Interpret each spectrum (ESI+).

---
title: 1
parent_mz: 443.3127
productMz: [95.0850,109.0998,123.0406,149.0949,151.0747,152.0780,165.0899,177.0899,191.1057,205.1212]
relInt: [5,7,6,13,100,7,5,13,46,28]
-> Tentatively CC(=CCCC1(C)CCc2c(C)c(O)cc(C)c2O1)CCC=C(C)CCCC(C)C(=O)O or a related isomer (C28H42O4, [M+H]+). Likely class: Prenol lipids. Retention time: 469 s.
Candidates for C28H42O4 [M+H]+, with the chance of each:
- 8% CC(=CCCC1(C)CCc2c(C)c(O)cc(C)c2O1)CCC=C(C)CCCC(C)C(=O)O
- 8% COc1cc(C)c2c(c1)CCC(C)(CCC=C(C)CCC=C(C)CCCC(C)C(=O)O)O2
- 7% CC(=CCCC1(C)CCc2cc(O)c(C)c(C)c2O1)CCC=C(C)CCCC(C)C(=O)O (in silico)
- 4% COC(=O)C(C)CCCC(C)=CCCC(C)=CCCC1(C)CCc2cc(O)cc(C)c2O1
- 73% not listed
Assigned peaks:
- 95.0850 = C7H11+
- 109.0998 = C8H13+
- 149.0949 = C10H13O+
- 151.0747 = C9H11O2+
- 165.0899 = C10H13O2+
- 177.0899 = C11H13O2+
- 191.1057 = C12H15O2+
- 205.1212 = C13H17O2+

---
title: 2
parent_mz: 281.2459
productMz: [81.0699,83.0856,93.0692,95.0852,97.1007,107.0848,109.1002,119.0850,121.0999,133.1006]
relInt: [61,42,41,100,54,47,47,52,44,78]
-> Tentatively the lipid FA 18:1;O (C18H34O3, [M+H-H2O]+). Retention time: 483 s.
Assigned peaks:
- 81.0699 = C6H9+
- 83.0856 = C6H11+
- 93.0692 = C7H9+
- 95.0852 = C7H11+
- 97.1007 = C7H13+
- 107.0848 = C8H11+
- 109.1002 = C8H13+
- 119.0850 = C9H11+
- 121.0999 = C9H13+
- 133.1006 = C10H13+

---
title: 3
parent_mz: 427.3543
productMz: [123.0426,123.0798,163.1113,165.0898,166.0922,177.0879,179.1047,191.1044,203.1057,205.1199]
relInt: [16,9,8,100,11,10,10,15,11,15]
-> C29H47O2+; most likely C29H46O2 as [M+H]+. No structure assigned. This scan alone may not settle the call. Retention time: 494 s.
Candidates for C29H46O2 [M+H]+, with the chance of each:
- 10% CC(C)=CCCC(C)=CCCC(C)CCCC1(C)CCc2c(C)c(O)c(C)c(C)c2O1
- 3% Cc1c(C)c2c(c(C)c1O)CCC(C)(CCCC(C)CC=CC(C)C=CCC(C)C)O2
- 87% not listed
Assigned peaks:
- 123.0426 = C7H7O2+
- 123.0798 = C8H11O+
- 163.1113 = C11H15O+
- 165.0898 = C10H13O2+
- 203.1057 = C13H15O2+

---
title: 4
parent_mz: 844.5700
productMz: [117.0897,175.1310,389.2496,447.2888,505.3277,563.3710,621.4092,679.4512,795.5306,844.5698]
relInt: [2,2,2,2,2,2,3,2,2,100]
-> No annotation. Retention time: 581 s.

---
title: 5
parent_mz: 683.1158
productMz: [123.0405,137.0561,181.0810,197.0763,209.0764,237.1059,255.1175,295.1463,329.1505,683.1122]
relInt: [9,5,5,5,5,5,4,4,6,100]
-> No confident match or formula. Retention time: 587 s.

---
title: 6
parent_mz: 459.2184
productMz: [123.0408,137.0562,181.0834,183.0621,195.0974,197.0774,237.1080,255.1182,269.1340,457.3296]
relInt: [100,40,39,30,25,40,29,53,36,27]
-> Tentative composition C20H36NaO10+. Another ion of the same compound would help confirm this. Retention time: 621 s.
Assigned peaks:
- 123.0408 = C5H8NaO2+
- 137.0562 = C6H10NaO2+
- 181.0834 = C8H14NaO3+
- 183.0621 = C7H12NaO4+
- 195.0974 = C9H16NaO3+
- 197.0774 = C8H14NaO4+
- 237.1080 = C11H18NaO4+
- 255.1182 = C11H20NaO5+
- 269.1340 = C12H22NaO5+

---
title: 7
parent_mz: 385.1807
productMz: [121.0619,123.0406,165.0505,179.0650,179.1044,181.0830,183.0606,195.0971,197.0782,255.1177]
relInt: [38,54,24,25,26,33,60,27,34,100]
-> Tentative composition C17H30NaO8+. Retention time: 624 s.
Assigned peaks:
- 121.0619 = C6H10NaO+
- 123.0406 = C5H8NaO2+
- 179.1044 = C9H16NaO2+
- 181.0830 = C8H14NaO3+
- 197.0782 = C8H14NaO4+

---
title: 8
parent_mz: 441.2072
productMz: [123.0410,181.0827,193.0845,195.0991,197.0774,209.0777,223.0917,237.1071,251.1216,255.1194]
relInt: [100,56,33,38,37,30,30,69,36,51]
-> C20H34NaO9+; most likely C20H34O9 as [M+Na]+. No structure assigned. This scan alone may not settle the call. Retention time: 639 s.
Assigned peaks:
- 123.0410 = C5H8NaO2+
- 181.0827 = C8H14NaO3+
- 195.0991 = C9H16NaO3+
- 197.0774 = C8H14NaO4+
- 209.0777 = C9H14NaO4+
- 255.1194 = C11H20NaO5+

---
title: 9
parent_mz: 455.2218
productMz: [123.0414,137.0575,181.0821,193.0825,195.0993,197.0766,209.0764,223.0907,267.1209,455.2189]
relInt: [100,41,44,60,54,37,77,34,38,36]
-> Tentative composition C21H36NaO9+. This scan alone may not settle the call. Retention time: 641 s.
Assigned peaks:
- 123.0414 = C5H8NaO2+
- 137.0575 = C6H10NaO2+
- 181.0821 = C8H14NaO3+
- 193.0825 = C9H14NaO3+
- 195.0993 = C9H16NaO3+
- 197.0766 = C8H14NaO4+
- 209.0764 = C9H14NaO4+

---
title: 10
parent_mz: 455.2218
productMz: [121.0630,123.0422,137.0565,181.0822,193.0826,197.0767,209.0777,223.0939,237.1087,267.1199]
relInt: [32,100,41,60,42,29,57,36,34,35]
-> C21H36NaO9+; most likely C21H36O9 as [M+Na]+. No structure assigned. This scan alone may not settle the call. Retention time: 653 s.
Assigned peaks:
- 121.0630 = C6H10NaO+
- 123.0422 = C5H8NaO2+
- 137.0565 = C6H10NaO2+
- 181.0822 = C8H14NaO3+
- 193.0826 = C9H14NaO3+
- 197.0767 = C8H14NaO4+
- 209.0777 = C9H14NaO4+
- 223.0939 = C10H16NaO4+
- 237.1087 = C11H18NaO4+
- 267.1199 = C12H20NaO5+

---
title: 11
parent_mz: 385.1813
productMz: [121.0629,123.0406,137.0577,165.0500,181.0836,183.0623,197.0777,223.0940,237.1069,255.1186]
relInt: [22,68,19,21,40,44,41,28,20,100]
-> Tentative composition C17H30NaO8+. Retention time: 653 s.
Assigned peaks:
- 121.0629 = C6H10NaO+
- 123.0406 = C5H8NaO2+
- 137.0577 = C6H10NaO2+
- 181.0836 = C8H14NaO3+
- 183.0623 = C7H12NaO4+
- 197.0777 = C8H14NaO4+
- 223.0940 = C10H16NaO4+
- 255.1186 = C11H20NaO5+

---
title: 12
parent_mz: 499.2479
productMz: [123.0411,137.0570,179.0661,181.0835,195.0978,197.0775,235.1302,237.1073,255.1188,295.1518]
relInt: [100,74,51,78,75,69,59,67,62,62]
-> Tentative composition C23H40NaO10+. This scan alone may not settle the call. Retention time: 654 s.
Assigned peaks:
- 123.0411 = C5H8NaO2+
- 137.0570 = C6H10NaO2+
- 179.0661 = C8H12NaO3+
- 181.0835 = C8H14NaO3+
- 195.0978 = C9H16NaO3+
- 197.0775 = C8H14NaO4+
- 235.1302 = C12H20NaO3+

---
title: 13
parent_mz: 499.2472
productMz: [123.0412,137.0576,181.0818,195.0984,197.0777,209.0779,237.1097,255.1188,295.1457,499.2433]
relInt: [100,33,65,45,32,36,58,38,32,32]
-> Tentative composition C23H40NaO10+. This scan alone may not settle the call. Retention time: 657 s.
Assigned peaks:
- 123.0412 = C5H8NaO2+
- 137.0576 = C6H10NaO2+
- 181.0818 = C8H14NaO3+
- 195.0984 = C9H16NaO3+
- 197.0777 = C8H14NaO4+
- 209.0779 = C9H14NaO4+
- 237.1097 = C11H18NaO4+

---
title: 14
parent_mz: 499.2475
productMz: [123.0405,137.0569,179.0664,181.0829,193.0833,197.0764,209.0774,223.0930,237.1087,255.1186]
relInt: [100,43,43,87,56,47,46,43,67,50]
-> Tentative composition C23H40NaO10+. This scan alone may not settle the call. Retention time: 659 s.
Assigned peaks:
- 123.0405 = C5H8NaO2+
- 137.0569 = C6H10NaO2+
- 179.0664 = C8H12NaO3+
- 181.0829 = C8H14NaO3+
- 193.0833 = C9H14NaO3+
- 197.0764 = C8H14NaO4+
- 209.0774 = C9H14NaO4+
- 223.0930 = C10H16NaO4+
- 237.1087 = C11H18NaO4+

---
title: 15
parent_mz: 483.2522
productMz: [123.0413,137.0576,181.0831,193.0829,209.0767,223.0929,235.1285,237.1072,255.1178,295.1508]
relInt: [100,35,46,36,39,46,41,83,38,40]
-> Tentative composition C23H40NaO9+. This scan alone may not settle the call. Retention time: 665 s.
Assigned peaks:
- 123.0413 = C5H8NaO2+
- 137.0576 = C6H10NaO2+
- 181.0831 = C8H14NaO3+
- 193.0829 = C9H14NaO3+
- 209.0767 = C9H14NaO4+
- 223.0929 = C10H16NaO4+
- 235.1285 = C12H20NaO3+
- 295.1508 = C14H24NaO5+

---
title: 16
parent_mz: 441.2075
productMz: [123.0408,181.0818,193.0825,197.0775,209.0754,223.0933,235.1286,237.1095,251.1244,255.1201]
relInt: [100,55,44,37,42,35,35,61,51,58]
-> C20H34NaO9+; most likely C20H34O9 as [M+Na]+. No structure assigned. This scan alone may not settle the call. Retention time: 672 s.
Assigned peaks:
- 123.0408 = C5H8NaO2+
- 181.0818 = C8H14NaO3+
- 193.0825 = C9H14NaO3+
- 197.0775 = C8H14NaO4+
- 223.0933 = C10H16NaO4+
- 235.1286 = C12H20NaO3+
- 237.1095 = C11H18NaO4+
- 251.1244 = C12H20NaO4+

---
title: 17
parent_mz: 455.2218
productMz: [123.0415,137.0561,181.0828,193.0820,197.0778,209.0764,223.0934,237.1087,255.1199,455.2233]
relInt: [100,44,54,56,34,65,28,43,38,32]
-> Tentative composition C21H36NaO9+. This scan alone may not settle the call. Retention time: 673 s.
Assigned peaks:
- 123.0415 = C5H8NaO2+
- 137.0561 = C6H10NaO2+
- 181.0828 = C8H14NaO3+
- 193.0820 = C9H14NaO3+
- 197.0778 = C8H14NaO4+
- 209.0764 = C9H14NaO4+
- 223.0934 = C10H16NaO4+
- 237.1087 = C11H18NaO4+
- 255.1199 = C11H20NaO5+

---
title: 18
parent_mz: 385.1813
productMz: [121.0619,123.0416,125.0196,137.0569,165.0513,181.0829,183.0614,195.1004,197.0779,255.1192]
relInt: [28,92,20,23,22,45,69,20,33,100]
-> Tentative composition C17H30NaO8+. Retention time: 685 s.
Assigned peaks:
- 121.0619 = C6H10NaO+
- 123.0416 = C5H8NaO2+
- 125.0196 = C4H6NaO3+
- 137.0569 = C6H10NaO2+
- 165.0513 = C7H10NaO3+
- 181.0829 = C8H14NaO3+
- 183.0614 = C7H12NaO4+
- 197.0779 = C8H14NaO4+
- 255.1192 = C11H20NaO5+

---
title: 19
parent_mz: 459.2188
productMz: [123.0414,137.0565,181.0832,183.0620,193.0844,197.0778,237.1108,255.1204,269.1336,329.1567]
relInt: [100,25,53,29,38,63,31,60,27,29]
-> Likely magnesium adduct ion: MgC16H38N3O8Cl+. This scan alone may not settle the call. Retention time: 709 s.

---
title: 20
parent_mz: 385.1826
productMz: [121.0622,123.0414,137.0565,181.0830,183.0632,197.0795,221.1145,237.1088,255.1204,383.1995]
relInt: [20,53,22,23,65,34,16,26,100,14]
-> Tentative composition C17H30NaO8+. Retention time: 716 s.
Assigned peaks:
- 121.0622 = C6H10NaO+
- 123.0414 = C5H8NaO2+
- 137.0565 = C6H10NaO2+
- 181.0830 = C8H14NaO3+
- 183.0632 = C7H12NaO4+
- 221.1145 = C11H18NaO3+
- 237.1088 = C11H18NaO4+

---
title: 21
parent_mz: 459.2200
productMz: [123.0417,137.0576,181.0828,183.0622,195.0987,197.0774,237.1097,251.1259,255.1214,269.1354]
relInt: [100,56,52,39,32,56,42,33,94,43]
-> Ranked ion formulas (unconfirmed): C20H36NaO10+ (92% of fragment height). Retention time: 718 s.

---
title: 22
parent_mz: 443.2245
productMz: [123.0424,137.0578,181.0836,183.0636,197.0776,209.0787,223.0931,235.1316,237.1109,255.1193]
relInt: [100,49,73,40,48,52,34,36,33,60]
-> Tentative composition C20H36NaO9+. Another ion of the same compound would help confirm this. Retention time: 721 s.
Assigned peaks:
- 137.0578 = C6H10NaO2+
- 181.0836 = C8H14NaO3+
- 197.0776 = C8H14NaO4+
- 209.0787 = C9H14NaO4+
- 223.0931 = C10H16NaO4+
- 255.1193 = C11H20NaO5+

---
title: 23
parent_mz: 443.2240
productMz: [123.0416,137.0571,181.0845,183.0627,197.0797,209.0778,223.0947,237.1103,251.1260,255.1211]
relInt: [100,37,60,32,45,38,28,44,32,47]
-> Tentative composition C20H36NaO9+. Another ion of the same compound would help confirm this. Retention time: 723 s.
Assigned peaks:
- 123.0416 = C5H8NaO2+
- 137.0571 = C6H10NaO2+
- 183.0627 = C7H12NaO4+
- 209.0778 = C9H14NaO4+
- 251.1260 = C12H20NaO4+

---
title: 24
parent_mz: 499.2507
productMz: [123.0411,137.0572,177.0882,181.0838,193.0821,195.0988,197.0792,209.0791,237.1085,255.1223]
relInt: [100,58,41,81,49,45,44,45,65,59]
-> Tentative composition C23H40NaO10+. This scan alone may not settle the call. Retention time: 723 s.
Assigned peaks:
- 123.0411 = C5H8NaO2+
- 137.0572 = C6H10NaO2+
- 177.0882 = C9H14NaO2+
- 181.0838 = C8H14NaO3+
- 193.0821 = C9H14NaO3+
- 195.0988 = C9H16NaO3+
- 237.1085 = C11H18NaO4+

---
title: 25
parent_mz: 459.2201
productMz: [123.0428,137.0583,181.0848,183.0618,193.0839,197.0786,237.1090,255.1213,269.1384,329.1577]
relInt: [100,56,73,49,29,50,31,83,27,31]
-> Ranked ion formulas (unconfirmed): C20H36NaO10+ (92% of fragment height). Retention time: 726 s.

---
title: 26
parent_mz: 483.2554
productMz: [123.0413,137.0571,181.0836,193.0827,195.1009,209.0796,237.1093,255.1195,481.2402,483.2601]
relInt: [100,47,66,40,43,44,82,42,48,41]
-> Ranked ion formulas (unconfirmed): C23H40NaO9+ (100% of fragment height). Retention time: 726 s.

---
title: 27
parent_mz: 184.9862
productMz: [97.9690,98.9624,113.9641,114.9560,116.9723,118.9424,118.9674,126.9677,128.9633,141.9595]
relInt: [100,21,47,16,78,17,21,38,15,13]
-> Likely inorganic or metal-containing ion. Retention time: 741 s.

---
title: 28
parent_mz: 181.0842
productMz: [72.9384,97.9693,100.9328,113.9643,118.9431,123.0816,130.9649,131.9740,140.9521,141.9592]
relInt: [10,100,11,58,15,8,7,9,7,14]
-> Likely inorganic or metal-containing ion. Retention time: 747 s.

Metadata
Organism: Mus musculus
Mass spectrometer: maXis
Preparation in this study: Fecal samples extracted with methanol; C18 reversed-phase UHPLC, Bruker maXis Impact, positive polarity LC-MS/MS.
Sample: extract: methanol; material: feces; method: C18 RP-UHPLC, positive mode, maXis Impact
Dataset: SEED Mouse Fecal
Repository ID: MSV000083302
